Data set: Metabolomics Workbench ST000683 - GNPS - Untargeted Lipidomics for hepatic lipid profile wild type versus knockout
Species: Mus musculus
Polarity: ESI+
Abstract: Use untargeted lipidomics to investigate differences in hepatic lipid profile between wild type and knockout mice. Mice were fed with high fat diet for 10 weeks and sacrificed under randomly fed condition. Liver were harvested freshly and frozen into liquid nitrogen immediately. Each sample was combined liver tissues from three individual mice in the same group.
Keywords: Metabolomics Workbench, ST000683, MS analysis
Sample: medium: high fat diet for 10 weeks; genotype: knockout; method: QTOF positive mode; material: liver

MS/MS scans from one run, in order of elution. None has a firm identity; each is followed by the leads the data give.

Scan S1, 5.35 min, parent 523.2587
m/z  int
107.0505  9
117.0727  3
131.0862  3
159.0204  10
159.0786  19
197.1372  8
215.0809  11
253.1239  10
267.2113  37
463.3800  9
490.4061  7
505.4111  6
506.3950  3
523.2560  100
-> Fragments with one fitting formula: 131.0862 C10H11+. No confident formula. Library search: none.

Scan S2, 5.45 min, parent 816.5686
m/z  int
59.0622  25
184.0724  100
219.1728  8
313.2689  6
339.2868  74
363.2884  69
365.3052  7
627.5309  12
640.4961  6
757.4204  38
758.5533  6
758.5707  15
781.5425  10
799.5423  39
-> Tentative composition C44H83NO10P+. A better scan would help confirm this.
Peaks:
- 184.0724 C5H15NO4P+
- 363.2884 C23H39O3+
- 365.3052 C23H41O3+
- 627.5309 C41H71O4+
- 758.5707 C42H81NO8P+ (C2H2O2 lost)
- 781.5425 C44H78O9P+ (H2O + NH3 lost)

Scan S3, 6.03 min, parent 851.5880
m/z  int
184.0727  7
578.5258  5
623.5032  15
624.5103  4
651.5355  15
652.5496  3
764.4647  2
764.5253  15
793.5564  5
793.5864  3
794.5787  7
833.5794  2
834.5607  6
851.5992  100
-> Mass differences fit NH3 to 834.5607, H2O to 833.5794. No confident formula. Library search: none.

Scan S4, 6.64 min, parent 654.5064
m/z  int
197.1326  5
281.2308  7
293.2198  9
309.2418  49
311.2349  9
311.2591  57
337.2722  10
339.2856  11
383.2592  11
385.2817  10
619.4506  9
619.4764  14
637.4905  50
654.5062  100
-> Tentative composition C41H68NO5+.
Peaks:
- 197.1326 C15H17+
- 309.2418 C19H33O3+
- 311.2349 C22H31O+
- 311.2591 C19H35O3+
- 337.2722 C21H37O3+
- 383.2592 C25H35O3+
- 654.5062 precursor

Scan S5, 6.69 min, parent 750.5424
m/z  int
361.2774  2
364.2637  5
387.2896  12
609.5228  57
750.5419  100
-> Composition C43H77NO7P+; not identified further.

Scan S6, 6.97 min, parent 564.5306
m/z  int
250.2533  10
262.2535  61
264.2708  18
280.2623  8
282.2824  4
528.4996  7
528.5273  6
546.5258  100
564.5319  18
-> A weak lead: Cer 36:2;O2, C36H69NO3, [M+H]+.
Peaks:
- 250.2533 C17H32N+
- 262.2535 C18H32N+
- 280.2623 C18H34NO+
- 546.5258 C36H68NO2+ (H2O lost)
- 564.5319 precursor

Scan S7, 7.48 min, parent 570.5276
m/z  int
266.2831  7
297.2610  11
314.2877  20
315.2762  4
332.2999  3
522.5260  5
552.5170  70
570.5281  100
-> Mass differences fit H2O to 552.5170. Ranked ion formulas (unconfirmed): C38H68NO2+ (53% of fragment height); C35H72NO2S+ (83% of fragment height). Top candidate: [M+H]+ of C38H67NO2. Under C38H68NO2+: peaks explained: 552.5170 C38H66NO+, 266.2831 C18H36N+. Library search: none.

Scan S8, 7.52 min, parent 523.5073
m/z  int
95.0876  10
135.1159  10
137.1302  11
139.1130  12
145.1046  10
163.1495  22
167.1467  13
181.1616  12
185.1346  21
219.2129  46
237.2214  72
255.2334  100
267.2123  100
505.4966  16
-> Mass differences fit H2O to 505.4966. Ranked ion formulas (unconfirmed): C34H67O3+ (43% of fragment height). Top candidate: [M+H]+ of C34H66O3. Under C34H67O3+: assigned ions: 505.4966 C34H65O2+, 255.2334 C16H31O2+, 237.2214 C16H29O+, 135.1159 C10H15+. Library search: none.

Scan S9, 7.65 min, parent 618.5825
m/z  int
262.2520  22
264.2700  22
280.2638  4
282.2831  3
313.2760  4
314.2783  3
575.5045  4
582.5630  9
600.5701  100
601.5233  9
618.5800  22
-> A weak lead: Cer 40:3;O2, C40H75NO3, [M+H]+.
Peaks:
- 262.2520 C18H32N+
- 264.2700 C18H34N+
- 582.5630 C40H72NO+ (2 H2O lost)
- 600.5701 C40H74NO2+ (H2O lost)
- 618.5800 precursor

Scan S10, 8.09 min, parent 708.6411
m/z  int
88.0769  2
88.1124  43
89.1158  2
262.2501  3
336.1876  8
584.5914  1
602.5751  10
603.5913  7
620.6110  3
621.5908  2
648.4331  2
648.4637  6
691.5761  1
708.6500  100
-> Fragments with one fitting formula: 88.1124 C5H14N+. Ranked ion formulas (unconfirmed): C46H82N3O2+ (69% of fragment height). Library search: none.

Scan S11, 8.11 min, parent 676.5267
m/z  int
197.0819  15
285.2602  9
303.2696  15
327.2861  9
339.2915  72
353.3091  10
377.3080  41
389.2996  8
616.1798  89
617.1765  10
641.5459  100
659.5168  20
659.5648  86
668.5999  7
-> Tentative composition C39H75KNO5+. Another ion of the same compound would help confirm this.

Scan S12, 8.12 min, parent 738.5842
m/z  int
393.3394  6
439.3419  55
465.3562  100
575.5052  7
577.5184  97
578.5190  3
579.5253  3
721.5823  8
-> Tentative composition C43H80NO8+.
Peaks:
- 439.3419 C26H47O5+
- 465.3562 C28H49O5+
- 575.5052 C37H67O4+
- 577.5184 C37H69O4+

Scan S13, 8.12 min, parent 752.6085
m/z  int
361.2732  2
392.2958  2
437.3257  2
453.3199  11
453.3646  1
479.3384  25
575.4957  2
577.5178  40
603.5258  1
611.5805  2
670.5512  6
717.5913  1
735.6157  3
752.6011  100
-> Tentative composition C44H82NO8+.
Peaks:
- 361.2732 C23H37O3+
- 392.2958 C27H38NO+
- 437.3257 C26H45O5+
- 453.3199 C26H45O6+
- 479.3384 C28H47O6+
- 577.5178 C37H69O4+
- 670.5512 C43H74O5+•
- 752.6011 precursor

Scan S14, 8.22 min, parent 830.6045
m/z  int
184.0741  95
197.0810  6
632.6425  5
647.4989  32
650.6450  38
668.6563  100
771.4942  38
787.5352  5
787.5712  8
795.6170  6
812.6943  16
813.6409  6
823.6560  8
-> Tentative composition C49H85NO7P+.

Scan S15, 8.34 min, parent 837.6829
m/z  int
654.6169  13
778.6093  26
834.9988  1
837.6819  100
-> Likely the lipid SM 42:1;O2 (C47H95N2O6P, [M+Na]+).
Peaks:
- 778.6093 C44H86NNaO6P+ (C3H9N lost)
- 837.6819 precursor

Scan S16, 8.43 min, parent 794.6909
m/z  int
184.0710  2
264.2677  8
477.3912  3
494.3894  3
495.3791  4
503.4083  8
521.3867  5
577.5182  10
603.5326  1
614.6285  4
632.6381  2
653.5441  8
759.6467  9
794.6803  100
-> Tentative composition C48H92NO7+.

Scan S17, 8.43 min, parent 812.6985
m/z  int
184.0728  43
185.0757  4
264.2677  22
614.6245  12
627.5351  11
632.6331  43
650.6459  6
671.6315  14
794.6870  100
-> Mass differences fit H2O to 794.6870, C6H12O6 to 632.6331. No confident formula. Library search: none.

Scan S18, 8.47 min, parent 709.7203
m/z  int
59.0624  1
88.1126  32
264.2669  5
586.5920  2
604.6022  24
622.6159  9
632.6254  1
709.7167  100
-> Fragments with one fitting formula: 88.1126 C5H14N+. Ranked ion formulas (unconfirmed): C45H93N2O3+ (53% of fragment height). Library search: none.

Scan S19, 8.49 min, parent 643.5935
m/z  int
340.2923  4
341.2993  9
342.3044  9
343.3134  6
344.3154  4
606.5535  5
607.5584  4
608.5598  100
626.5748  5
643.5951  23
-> Tentative composition C38H79N2O5+.
Peaks:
- 608.5598 C38H74NO4+ (H2O + NH3 lost)
- 626.5748 C38H76NO5+ (NH3 lost)
- 643.5951 precursor

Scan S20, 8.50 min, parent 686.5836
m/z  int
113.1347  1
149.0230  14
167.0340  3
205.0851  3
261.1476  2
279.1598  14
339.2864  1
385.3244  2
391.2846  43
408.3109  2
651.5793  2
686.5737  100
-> Ranked ion formulas (unconfirmed): C40H81NO5P+ (75% of fragment height). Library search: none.

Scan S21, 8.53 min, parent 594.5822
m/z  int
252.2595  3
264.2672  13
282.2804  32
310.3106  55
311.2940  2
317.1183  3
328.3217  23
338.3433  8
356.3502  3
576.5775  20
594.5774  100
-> Ranked ion formulas (unconfirmed): C38H76NO3+ (68% of fragment height). Top candidate: [M+H]+ of C38H75NO3. Under C38H76NO3+: fragments: 356.3502 C22H46NO2+, 338.3433 C22H44NO+, 328.3217 C20H42NO2+, 310.3106 C20H40NO+, 282.2804 C18H36NO+, 264.2672 C18H34N+. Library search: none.

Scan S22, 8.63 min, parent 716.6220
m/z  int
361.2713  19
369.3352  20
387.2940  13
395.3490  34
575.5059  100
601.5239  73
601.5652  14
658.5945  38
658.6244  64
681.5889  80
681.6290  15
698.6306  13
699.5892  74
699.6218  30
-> Tentative composition C45H82NO5+.
Peaks:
- 369.3352 C23H45O3+
- 387.2940 C28H37N+•
- 575.5059 C37H67O4+
- 601.5239 C42H67NO+•
- 658.6244 C44H82O3+•
- 699.5892 C45H79O5+ (NH3 lost)

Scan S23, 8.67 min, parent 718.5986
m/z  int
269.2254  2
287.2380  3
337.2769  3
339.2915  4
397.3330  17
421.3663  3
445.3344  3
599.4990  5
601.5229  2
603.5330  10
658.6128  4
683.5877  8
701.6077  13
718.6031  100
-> Tentative composition C44H80NO6+.
Peaks:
- 269.2254 C20H29+
- 287.2380 C20H31O+
- 337.2769 C24H35N+•
- 397.3330 C24H45O4+
- 421.3663 C27H49O3+
- 603.5330 C39H71O4+
- 683.5877 C44H77NO4+•
- 718.6031 precursor

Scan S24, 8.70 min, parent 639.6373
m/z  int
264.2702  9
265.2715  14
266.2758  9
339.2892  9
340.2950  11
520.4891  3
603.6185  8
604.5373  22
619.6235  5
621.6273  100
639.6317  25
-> Mass differences fit H2O to 621.6273. Ranked ion formulas (unconfirmed): C40H83N2O3+ (48% of fragment height). Top candidate: [M+H]+ of C40H82N2O3. Under C40H83N2O3+: main product ions: 621.6273 C40H81N2O2+, 603.6185 C40H79N2O+, 339.2892 C21H39O3+, 264.2702 C18H34N+. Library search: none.

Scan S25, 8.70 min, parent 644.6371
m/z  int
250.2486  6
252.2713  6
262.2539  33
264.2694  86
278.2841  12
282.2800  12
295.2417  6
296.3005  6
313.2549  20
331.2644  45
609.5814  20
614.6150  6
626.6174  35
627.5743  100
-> Tentative composition C43H82NO2+. Another ion of the same compound would help confirm this.
Peaks:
- 262.2539 C18H32N+
- 264.2694 C18H34N+
- 278.2841 C19H36N+
- 282.2800 C18H36NO+
- 295.2417 C22H31+
- 331.2644 C22H35O2+

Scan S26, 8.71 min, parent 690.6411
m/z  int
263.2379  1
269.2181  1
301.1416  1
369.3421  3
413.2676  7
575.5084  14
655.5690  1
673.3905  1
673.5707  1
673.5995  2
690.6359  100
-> Tentative composition C42H85NNaO4+. Another ion of the same compound would help confirm this.

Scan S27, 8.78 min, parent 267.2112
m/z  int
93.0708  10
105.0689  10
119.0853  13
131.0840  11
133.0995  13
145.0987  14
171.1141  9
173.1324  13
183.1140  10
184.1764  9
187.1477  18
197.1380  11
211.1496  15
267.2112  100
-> Tentative composition C20H27+.

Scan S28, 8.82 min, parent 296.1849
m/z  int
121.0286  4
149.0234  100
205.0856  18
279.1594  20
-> Likely Dibutyl phthalate, CCCCOC(=O)c1ccccc1C(=O)OCCCC or a close isomer (C16H22O4, [M+NH4]+). Likely class: Benzene and substituted derivatives.
Peaks:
- 149.0234 C8H5O3+
- 279.1594 C16H23O4+ (NH3 lost)
Chance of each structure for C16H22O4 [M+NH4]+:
- Dibutyl phthalate, CCCCOC(=O)c1ccccc1C(=O)OCCCC (0.45)
- Diisobutyl phthalate, CC(C)COC(=O)c1ccccc1C(=O)OCC(C)C (0.03)
- other (0.52)

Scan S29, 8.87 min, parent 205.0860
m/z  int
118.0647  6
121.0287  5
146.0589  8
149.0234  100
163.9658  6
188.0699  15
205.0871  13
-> Tentatively Monobutyl phthalate, CCCCOC(=O)c1ccccc1C(=O)O or a related isomer (C12H14O4, [M+H-H2O]+). Likely class: Benzene and substituted derivatives.
Peaks:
- 121.0287 C7H5O2+ (C5H8O lost)
- 149.0234 C8H5O3+ (C4H8 lost)
- 205.0871 precursor
Chance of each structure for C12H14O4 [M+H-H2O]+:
- Monobutyl phthalate, CCCCOC(=O)c1ccccc1C(=O)O (0.36)
- other (0.64)
